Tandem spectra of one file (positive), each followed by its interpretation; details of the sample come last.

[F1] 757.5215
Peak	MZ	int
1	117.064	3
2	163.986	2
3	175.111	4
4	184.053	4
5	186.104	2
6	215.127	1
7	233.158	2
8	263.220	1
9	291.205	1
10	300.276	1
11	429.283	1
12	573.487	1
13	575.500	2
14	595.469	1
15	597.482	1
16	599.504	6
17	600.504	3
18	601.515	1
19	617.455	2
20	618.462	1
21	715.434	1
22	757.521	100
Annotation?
Best ion formula, uncertain: C41H75NO9P+. What was isolated is the M+1 isotope of that ion. Observed at 6.9 min.

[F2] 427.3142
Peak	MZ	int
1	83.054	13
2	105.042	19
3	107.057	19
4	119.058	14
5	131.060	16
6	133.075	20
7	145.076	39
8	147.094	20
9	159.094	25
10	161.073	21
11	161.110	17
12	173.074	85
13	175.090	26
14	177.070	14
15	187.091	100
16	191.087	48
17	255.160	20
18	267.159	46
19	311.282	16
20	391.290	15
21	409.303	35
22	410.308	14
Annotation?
Mass differences fit H2O to 409.303. Low-mass fragments fit 145.076 C9H9N2+, 133.075 C8H9N2+, 131.060 C8H7N2+. No formula scored well. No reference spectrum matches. Observed at 5.7 min.

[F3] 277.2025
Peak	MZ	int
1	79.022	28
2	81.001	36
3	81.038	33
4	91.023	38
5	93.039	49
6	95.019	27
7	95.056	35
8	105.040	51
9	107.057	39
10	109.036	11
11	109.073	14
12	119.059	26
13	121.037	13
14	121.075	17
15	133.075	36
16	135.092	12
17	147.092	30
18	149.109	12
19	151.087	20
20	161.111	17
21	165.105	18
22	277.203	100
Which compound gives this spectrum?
Low-mass fragments fit 135.092 C8H11N2+, 133.075 C8H9N2+. No formula scored well. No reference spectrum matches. Observed at 5.2 min.

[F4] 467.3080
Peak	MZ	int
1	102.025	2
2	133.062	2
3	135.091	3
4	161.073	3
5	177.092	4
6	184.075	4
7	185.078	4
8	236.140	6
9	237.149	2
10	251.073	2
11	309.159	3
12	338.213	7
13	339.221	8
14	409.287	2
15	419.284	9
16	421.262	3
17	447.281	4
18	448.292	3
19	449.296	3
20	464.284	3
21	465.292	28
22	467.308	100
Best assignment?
Mass differences fit H2O to 449.296. Low-mass fragments fit 135.091 C8H11N2+. No formula scored well. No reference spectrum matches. Observed at 5.6 min.

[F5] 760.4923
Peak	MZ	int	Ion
1	120.939	31
2	145.973	2
3	163.986	100
4	164.988	2
5	181.997	3
6	184.053	6
7	263.223	4
8	437.201	5
9	439.214	5
10	597.487	43
11	598.492	19
12	599.500	7
13	600.509	4
14	619.469	82	C39H64NaO4+
15	620.474	33
16	621.481	6
17	637.485	4
18	717.450	35	C39H67NaO8P+ (loss of C2H5N)
19	718.450	15
20	719.455	5
21	760.491	69	C41H72NNaO8P+ (precursor)
Best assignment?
Best ion formula, uncertain: C41H72NNaO8P+. This ion alone may not settle the call. Observed at 7.3 min.

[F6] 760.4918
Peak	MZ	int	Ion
1	120.939	36
2	121.075	3
3	145.973	5
4	163.986	100
5	181.999	3
6	184.053	5
7	263.225	3
8	437.200	7
9	439.218	5
10	455.209	3
11	597.487	43
12	598.489	22
13	599.501	12
14	600.506	3
15	601.516	3
16	619.469	77	C39H64NaO4+
17	620.473	37
18	621.478	8
19	717.446	35	C39H67NaO8P+ (loss of C2H5N)
20	718.453	17	C39H68NaO8P+•
21	719.458	4
22	760.490	54	C41H72NNaO8P+ (precursor)
Identity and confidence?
Best ion formula, uncertain: C41H72NNaO8P+. This ion alone may not settle the call. Observed at 7.3 min.

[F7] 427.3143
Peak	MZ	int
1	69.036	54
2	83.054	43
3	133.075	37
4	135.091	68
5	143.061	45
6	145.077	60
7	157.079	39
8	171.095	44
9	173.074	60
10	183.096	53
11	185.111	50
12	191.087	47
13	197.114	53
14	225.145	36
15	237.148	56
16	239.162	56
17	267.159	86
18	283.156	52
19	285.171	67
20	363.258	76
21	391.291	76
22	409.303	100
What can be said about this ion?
Mass differences fit H2O to 409.303, 2 H2O to 391.291. Low-mass fragments fit 135.091 C8H11N2+, 133.075 C8H9N2+. No formula scored well. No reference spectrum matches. Observed at 5.8 min.

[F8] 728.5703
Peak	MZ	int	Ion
1	247.227	4
2	259.227	16	C15H31O3+
3	260.231	4
4	264.255	2
5	272.245	17
6	273.247	3
7	276.255	100	C15H34NO3+
8	277.258	23
9	294.267	10
10	310.261	3
11	338.295	5
12	350.295	3
13	368.307	13	C26H40O+•
14	369.311	4
15	518.490	3
16	530.490	26
17	531.494	12
18	532.504	8
19	548.501	18	C35H66NO3+
20	549.505	7
21	710.557	8	C41H76NO8+ (loss of H2O)
22	711.563	4
Best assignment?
Likely the lipid HexCer 35:2;O3 (C41H77NO9, [M+H]+). A better scan would help confirm this. Observed at 7.1 min.

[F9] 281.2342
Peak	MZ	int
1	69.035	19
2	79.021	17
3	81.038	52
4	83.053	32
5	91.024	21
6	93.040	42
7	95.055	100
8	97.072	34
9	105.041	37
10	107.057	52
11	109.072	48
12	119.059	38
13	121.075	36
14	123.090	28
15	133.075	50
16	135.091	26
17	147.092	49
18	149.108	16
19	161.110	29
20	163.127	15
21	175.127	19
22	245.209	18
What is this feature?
No formula scored well. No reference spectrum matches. Observed at 6.0 min.

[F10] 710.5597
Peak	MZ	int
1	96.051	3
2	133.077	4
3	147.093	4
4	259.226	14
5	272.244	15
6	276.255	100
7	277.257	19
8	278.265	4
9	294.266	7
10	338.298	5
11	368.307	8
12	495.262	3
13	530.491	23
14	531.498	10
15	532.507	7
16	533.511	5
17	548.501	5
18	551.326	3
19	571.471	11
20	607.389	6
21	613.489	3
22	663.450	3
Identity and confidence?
Best ion formula, uncertain: C41H76NO8+. A better scan would help confirm this. Observed at 7.1 min.

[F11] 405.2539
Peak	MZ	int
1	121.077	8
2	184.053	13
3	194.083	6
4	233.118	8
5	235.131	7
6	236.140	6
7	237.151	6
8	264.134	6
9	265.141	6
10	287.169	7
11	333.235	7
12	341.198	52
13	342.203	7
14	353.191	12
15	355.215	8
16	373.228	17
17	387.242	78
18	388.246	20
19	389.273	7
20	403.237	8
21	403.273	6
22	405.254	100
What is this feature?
Mass differences fit H2O to 387.242, CH4O to 373.228. No formula scored well. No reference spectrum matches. Observed at 5.4 min.

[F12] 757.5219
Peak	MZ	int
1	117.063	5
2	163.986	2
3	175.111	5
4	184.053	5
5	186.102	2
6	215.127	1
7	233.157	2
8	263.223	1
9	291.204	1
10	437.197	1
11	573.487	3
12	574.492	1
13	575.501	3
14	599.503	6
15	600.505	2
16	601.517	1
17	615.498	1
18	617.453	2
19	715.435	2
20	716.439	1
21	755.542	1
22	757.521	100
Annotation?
Best ion formula, uncertain: C41H75NO9P+. What was isolated is the M+1 isotope of that ion. Observed at 6.8 min.

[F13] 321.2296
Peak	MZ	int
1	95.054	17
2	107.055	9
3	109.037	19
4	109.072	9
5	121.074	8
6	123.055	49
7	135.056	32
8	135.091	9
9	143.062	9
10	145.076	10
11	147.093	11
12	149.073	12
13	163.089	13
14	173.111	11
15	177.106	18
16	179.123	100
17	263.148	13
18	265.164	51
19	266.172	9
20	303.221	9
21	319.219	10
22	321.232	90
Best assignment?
Low-mass fragments fit 145.076 C9H9N2+, 135.091 C8H11N2+. No formula scored well. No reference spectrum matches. Observed at 5.6 min.

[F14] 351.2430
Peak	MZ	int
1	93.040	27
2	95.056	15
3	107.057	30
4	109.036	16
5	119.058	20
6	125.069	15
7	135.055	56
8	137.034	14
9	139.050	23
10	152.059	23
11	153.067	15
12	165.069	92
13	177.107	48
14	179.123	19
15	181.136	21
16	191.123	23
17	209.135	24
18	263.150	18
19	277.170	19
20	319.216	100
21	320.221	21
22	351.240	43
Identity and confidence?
Best ion formula, uncertain: C23H31N2O+. A better scan would help confirm this. Some main peaks are unassigned, so the spectrum may be mixed. Observed at 5.3 min.

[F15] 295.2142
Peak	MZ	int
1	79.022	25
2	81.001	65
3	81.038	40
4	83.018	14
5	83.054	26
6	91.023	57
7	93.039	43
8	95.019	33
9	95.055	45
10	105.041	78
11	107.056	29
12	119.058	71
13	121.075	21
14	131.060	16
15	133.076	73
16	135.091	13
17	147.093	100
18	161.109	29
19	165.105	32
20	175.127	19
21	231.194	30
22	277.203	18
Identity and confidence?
Mass differences fit H2O to 277.203. Low-mass fragments fit 135.091 C8H11N2+, 133.076 C8H9N2+, 131.060 C8H7N2+. No formula scored well. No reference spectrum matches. Observed at 5.3 min.

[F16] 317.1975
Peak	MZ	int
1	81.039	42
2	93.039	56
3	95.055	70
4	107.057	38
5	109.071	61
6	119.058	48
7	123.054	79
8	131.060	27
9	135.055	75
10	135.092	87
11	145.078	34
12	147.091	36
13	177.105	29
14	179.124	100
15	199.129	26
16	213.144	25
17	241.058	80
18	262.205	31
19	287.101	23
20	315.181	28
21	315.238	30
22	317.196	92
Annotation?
Low-mass fragments fit 135.092 C8H11N2+, 131.060 C8H7N2+. No formula scored well. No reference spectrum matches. Observed at 5.3 min.

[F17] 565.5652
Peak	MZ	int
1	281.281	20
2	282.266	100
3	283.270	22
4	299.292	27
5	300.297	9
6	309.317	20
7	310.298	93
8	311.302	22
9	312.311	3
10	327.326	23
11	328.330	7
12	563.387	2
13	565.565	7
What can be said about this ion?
Formula candidates: C36H73N2O2+ 0.10. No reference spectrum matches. Observed at 7.3 min.

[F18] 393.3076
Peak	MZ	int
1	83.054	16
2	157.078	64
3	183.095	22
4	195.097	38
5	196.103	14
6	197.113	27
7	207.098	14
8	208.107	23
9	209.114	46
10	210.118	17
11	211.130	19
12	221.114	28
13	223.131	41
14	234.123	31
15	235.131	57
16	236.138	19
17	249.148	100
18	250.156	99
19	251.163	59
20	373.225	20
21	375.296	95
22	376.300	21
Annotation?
Mass differences fit H2O to 375.296. No formula scored well. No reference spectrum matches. Observed at 5.4 min.

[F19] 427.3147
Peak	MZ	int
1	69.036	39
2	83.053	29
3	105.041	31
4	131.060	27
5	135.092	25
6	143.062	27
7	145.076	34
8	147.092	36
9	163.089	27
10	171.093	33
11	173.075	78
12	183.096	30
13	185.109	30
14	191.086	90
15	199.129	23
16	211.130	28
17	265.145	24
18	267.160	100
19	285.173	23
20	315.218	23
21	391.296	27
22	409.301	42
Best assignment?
Low-mass fragments fit 145.076 C9H9N2+, 131.060 C8H7N2+. No formula scored well. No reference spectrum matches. Observed at 5.8 min.

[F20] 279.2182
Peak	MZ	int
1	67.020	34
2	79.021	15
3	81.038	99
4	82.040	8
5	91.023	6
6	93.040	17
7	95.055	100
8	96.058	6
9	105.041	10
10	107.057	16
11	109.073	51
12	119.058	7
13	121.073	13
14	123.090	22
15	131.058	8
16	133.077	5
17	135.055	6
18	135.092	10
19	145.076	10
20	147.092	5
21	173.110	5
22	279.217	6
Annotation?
Low-mass fragments fit 135.092 C8H11N2+. No formula scored well. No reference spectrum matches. Observed at 5.8 min.

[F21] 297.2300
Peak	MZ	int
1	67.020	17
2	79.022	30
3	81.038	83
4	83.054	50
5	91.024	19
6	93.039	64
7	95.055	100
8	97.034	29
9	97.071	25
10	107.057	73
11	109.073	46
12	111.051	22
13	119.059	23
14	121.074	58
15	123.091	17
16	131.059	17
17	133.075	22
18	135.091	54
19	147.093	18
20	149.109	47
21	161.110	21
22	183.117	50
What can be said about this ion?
Low-mass fragments fit 135.091 C8H11N2+, 133.075 C8H9N2+, 123.091 C7H11N2+. No formula scored well. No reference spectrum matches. Observed at 5.4 min.

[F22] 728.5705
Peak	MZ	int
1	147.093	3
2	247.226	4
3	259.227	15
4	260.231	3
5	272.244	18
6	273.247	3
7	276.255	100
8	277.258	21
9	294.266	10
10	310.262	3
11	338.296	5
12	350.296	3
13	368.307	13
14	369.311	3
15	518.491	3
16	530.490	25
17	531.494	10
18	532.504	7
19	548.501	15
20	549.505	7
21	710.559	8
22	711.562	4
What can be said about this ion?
Best ion formula, uncertain: C41H78NO9+. A better scan would help confirm this. Observed at 7.1 min.

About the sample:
Organism or sample type: Arrhenia epichysium
MS platform: impact HD
Sample: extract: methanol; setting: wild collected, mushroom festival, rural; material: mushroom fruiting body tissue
Dataset: Mount Pisgah Mushrooms 2019 Samples
